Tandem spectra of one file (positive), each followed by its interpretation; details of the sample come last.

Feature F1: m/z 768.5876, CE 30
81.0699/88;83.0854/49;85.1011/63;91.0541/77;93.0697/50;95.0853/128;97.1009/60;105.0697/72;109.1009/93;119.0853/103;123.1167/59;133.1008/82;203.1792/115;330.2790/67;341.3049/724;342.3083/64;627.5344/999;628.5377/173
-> Fragments with one fitting formula: 133.1008 C10H13+, 123.1167 C9H15+, 119.0853 C9H11+, 109.1009 C8H13+, 105.0697 C8H9+, 97.1009 C7H13+, 95.0853 C7H11+, 91.0541 C7H7+, 85.1011 C6H13+, 81.0699 C6H9+. Formula: undetermined. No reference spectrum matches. Retention time: 14.2 min.

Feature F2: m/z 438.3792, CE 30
89.0592/388;133.0857/428;153.9760/370;239.1485/999 [C10H23O6+ (loss of C13H29N)];362.1811/388
-> Tentative composition C23H52NO6+. Confidence 0.71. Retention time: 14.2 min.

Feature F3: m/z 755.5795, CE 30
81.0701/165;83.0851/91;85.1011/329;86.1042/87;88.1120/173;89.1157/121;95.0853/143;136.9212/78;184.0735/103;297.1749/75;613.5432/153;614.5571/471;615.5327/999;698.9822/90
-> Fragments with one fitting formula: 95.0853 C7H11+, 88.1120 C5H14N+, 85.1011 C6H13+, 83.0851 C6H11+, 81.0701 C6H9+. Formula: undetermined. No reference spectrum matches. Retention time: 14.2 min.

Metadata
Acquired on: Thermo Orbitrap ID-X Tribrid
Method: positive mode lipidomics, C18
Run type: pooled QC
Sample: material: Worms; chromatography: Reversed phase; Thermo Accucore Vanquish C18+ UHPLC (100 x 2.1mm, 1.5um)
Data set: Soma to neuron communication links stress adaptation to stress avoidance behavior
